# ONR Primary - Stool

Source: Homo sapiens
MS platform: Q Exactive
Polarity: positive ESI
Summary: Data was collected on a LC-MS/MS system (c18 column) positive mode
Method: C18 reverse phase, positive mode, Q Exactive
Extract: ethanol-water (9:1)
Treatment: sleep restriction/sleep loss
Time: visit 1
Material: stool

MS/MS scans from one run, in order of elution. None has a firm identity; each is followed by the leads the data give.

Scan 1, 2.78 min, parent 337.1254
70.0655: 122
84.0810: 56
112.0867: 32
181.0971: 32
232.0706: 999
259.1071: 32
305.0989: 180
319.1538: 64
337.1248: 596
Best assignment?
Mass differences fit CH4O to 305.0989. By mass alone: 84.0810 C5H10N+, 70.0655 C4H8N+.

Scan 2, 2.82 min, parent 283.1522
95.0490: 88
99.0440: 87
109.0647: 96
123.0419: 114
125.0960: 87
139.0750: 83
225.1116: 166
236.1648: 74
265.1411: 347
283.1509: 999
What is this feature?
Mass differences fit H2O to 265.1411. By mass alone: 125.0960 C8H13O+, 109.0647 C7H9O+, 99.0440 C5H7O2+, 95.0490 C6H7O+.

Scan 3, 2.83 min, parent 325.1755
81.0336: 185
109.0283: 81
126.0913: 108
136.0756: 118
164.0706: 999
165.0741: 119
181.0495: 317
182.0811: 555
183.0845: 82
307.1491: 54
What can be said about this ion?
Ion C16H25N2O5+, likely [M+H]+ of C16H24N2O5; structure open. Another ion of the same compound would help confirm this. (p = 0.85).
Peak formulas, by exact mass: m/z 182.0811 C9H12NO3+; m/z 181.0495 C9H9O4+; m/z 164.0706 C9H10NO2+; m/z 136.0756 C8H10NO+; m/z 126.0913 C7H12NO+; m/z 109.0283 C6H5O2+; m/z 81.0336 C5H5O+

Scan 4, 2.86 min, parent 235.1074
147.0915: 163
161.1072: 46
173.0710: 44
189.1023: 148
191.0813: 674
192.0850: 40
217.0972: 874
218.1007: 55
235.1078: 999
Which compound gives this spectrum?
Tentatively 4-(2-hydroxyethyl)-6,7-dimethyl-1H-quinoxaline-2,3-dione, Cc1cc2[nH]c(=O)c(=O)n(CCO)c2cc1C (C12H14N2O3, [M+H]+). (p = 0.56).
Peak formulas, by exact mass: m/z 235.1078 C12H15N2O3+ (precursor); m/z 217.0972 C12H13N2O2+; m/z 191.0813 C10H11N2O2+; m/z 189.1023 C11H13N2O+; m/z 173.0710 C10H9N2O+; m/z 161.1072 C10H13N2+; m/z 147.0915 C9H11N2+
Ranked candidates for C12H14N2O3 [M+H]+: 4-(2-hydroxyethyl)-6,7-dimethyl-1H-quinoxaline-2,3-dione, Cc1cc2[nH]c(=O)c(=O)n(CCO)c2cc1C (56%); none of these (44%)

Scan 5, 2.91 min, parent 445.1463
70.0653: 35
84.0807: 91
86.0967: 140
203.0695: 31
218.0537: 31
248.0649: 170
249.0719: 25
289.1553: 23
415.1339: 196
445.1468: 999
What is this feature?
By mass alone: 86.0967 C5H12N+, 84.0807 C5H10N+, 70.0653 C4H8N+. Often a marker: 86.0967 (leucine or isoleucine immonium), 84.0807 (lysine or pipecolate immonium), 70.0653 (proline immonium); isomers are possible.

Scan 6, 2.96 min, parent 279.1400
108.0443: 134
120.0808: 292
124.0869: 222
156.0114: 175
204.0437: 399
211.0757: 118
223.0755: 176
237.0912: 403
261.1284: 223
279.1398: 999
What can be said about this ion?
By mass alone: 124.0869 C6H10N3+.

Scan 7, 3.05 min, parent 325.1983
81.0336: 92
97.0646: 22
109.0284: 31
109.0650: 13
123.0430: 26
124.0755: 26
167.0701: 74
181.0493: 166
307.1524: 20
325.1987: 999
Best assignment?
By mass alone: 124.0755 C7H10NO+, 109.0650 C7H9O+, 109.0284 C6H5O2+, 97.0646 C6H9O+, 81.0336 C5H5O+.

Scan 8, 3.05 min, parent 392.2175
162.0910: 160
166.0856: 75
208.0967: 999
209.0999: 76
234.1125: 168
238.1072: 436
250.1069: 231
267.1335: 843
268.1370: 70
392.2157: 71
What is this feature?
Formula candidates: C20H30N3O5+, score 0.67. The first would be C20H29N3O5 as [M+H]+. If C20H30N3O5+: fragments: 267.1335 C13H19N2O4+, 250.1069 C13H16NO4+, 238.1072 C12H16NO4+, 234.1125 C13H16NO3+, 208.0967 C11H14NO3+, 166.0856 C9H12NO2+, 162.0910 C10H12NO+.
